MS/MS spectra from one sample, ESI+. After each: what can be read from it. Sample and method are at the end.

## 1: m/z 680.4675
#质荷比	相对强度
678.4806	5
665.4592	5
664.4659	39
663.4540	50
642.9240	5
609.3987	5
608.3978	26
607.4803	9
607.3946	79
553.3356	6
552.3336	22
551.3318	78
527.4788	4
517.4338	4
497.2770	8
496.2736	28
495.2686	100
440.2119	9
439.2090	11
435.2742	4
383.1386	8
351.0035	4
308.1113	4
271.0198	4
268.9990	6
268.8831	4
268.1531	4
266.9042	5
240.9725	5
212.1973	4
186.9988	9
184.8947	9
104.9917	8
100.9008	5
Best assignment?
Likely Tris(2,4-di-tert-butylphenyl)phosphate, CC(C)(C)c1ccc(OP(=O)(Oc2ccc(C(C)(C)C)cc2C(C)(C)C)Oc2ccc(C(C)(C)C)cc2C(C)(C)C)c(C(C)(C)C)c1 (C42H63O4P, [M+NH4]+). Likely class: Organic phosphoric acids and derivatives. Estimated probability 0.78. Elutes at 589 s.
Ranked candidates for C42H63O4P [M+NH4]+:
  Tris(2,4-di-tert-butylphenyl)phosphate, CC(C)(C)c1ccc(OP(=O)(Oc2ccc(C(C)(C)C)cc2C(C)(C)C)Oc2ccc(C(C)(C)C)cc2C(C)(C)C)c(C(C)(C)C)c1, p=0.78
  not listed, p=0.22

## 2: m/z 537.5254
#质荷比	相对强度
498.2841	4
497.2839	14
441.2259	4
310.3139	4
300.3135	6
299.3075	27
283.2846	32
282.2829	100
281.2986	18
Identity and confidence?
Tentative composition C34H69N2O2+. Some main peaks are unassigned, so the spectrum may be mixed. Elutes at 595 s.

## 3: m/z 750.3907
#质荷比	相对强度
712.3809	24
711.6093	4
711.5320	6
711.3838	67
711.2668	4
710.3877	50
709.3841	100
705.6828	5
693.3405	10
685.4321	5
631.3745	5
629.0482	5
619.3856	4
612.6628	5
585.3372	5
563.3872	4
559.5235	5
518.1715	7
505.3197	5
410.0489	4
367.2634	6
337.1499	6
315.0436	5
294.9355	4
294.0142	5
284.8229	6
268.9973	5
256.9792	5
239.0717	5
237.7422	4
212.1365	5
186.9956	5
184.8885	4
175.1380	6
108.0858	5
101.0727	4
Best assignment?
Formula candidates: C35H60NO16+, score 0.10. Elutes at 603 s.

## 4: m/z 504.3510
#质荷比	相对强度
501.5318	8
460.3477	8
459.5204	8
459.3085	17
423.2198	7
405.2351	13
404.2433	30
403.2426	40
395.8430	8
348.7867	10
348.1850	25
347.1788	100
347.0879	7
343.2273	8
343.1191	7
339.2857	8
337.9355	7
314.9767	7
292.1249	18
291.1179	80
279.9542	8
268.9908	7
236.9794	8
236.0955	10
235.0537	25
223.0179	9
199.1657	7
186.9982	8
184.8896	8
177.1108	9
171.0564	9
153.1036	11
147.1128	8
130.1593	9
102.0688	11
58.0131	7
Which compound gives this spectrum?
Small ions: 130.1593 C8H20N+. Elutes at 604 s.

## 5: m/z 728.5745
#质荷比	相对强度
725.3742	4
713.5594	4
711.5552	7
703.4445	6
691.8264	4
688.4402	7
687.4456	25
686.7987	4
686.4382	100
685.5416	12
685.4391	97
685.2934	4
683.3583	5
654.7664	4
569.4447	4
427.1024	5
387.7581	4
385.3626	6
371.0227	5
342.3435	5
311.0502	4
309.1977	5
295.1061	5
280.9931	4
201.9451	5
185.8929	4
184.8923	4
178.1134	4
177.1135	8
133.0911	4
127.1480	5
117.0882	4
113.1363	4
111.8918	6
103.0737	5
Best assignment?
Tentative composition C38H82NO11+. Some main peaks are unassigned, so the spectrum may be mixed. Elutes at 608 s.

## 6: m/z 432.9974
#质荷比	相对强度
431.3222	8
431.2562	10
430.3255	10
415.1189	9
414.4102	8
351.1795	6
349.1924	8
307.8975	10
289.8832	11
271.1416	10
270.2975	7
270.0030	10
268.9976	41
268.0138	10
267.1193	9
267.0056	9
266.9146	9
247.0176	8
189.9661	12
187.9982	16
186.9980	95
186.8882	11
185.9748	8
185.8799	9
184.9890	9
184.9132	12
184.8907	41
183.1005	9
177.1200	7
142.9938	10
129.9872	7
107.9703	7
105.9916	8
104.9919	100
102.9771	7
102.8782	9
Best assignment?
Likely salt cluster ion: C10H15O10Na6+. This scan alone may not settle the call. Estimated probability 0.61. Elutes at 628 s.

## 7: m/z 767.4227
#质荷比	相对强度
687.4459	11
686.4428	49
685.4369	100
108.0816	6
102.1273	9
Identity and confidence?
Small ions: 108.0816 C7H10N+, 102.1273 C6H16N+. Elutes at 629 s.

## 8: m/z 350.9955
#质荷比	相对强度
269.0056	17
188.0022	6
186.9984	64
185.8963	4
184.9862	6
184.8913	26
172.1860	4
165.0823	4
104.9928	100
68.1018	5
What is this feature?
Likely salt cluster ion: C8H12O8Na5+. This scan alone may not settle the call. Estimated probability 0.78. Elutes at 631 s.

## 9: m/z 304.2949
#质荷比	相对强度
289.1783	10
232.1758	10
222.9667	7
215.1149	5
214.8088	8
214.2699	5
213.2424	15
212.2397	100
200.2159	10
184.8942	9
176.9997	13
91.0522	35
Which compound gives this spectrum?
Tentative composition C21H38N+. Likely class: Benzene and substituted derivatives. This scan alone may not settle the call. Estimated probability 0.90. Elutes at 632 s.

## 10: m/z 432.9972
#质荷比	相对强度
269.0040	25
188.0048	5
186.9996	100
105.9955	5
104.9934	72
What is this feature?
Likely salt cluster ion: C10H15O10Na6+. This scan alone may not settle the call. Estimated probability 0.53. Elutes at 634 s.

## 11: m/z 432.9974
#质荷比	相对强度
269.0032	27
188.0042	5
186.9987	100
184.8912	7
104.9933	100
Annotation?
Likely salt cluster ion: C10H15O10Na6+. This scan alone may not settle the call. Estimated probability 0.56. Elutes at 635 s.

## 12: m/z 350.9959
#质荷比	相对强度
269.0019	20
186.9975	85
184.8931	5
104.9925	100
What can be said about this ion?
Likely salt cluster ion: C8H12O8Na5+. This scan alone may not settle the call. Estimated probability 0.95. Elutes at 638 s.

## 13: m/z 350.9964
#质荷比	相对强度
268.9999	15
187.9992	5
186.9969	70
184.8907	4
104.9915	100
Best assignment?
Likely salt cluster ion: C8H12O8Na5+. Estimated probability 0.97. Elutes at 639 s.

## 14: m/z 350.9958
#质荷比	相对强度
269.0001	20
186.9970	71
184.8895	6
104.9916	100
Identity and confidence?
Likely salt cluster ion: C8H12O8Na5+. This scan alone may not settle the call. Estimated probability 0.95. Elutes at 640 s.

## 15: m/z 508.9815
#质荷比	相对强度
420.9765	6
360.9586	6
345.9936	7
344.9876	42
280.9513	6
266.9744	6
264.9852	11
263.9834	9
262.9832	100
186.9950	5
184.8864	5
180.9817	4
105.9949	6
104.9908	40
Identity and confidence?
Likely inorganic or metal-containing ion. Estimated probability 0.80. Elutes at 642 s.

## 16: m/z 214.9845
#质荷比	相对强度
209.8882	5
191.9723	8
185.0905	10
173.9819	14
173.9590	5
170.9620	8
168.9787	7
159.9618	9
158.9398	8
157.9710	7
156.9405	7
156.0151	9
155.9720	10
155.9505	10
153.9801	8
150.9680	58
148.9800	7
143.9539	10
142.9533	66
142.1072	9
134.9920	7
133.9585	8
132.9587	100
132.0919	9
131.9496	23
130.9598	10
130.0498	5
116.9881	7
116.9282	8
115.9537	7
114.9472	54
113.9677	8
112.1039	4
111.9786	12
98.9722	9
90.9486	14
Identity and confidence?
Likely inorganic or metal-containing ion. Estimated probability 0.80. Elutes at 657 s.

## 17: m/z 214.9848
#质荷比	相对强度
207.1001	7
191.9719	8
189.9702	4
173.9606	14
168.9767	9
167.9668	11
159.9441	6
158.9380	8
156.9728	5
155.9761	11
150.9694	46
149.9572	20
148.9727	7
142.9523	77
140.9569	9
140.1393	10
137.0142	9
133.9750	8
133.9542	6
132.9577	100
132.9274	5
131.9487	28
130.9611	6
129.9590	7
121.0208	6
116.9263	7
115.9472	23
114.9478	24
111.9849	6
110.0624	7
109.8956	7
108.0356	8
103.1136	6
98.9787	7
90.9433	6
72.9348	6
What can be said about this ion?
Likely inorganic or metal-containing ion. Estimated probability 0.80. Elutes at 658 s.

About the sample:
MS platform: impact
Sample: extract: C18 solid-phase filter; method: injection 20 uL; material: sea surface water
Study: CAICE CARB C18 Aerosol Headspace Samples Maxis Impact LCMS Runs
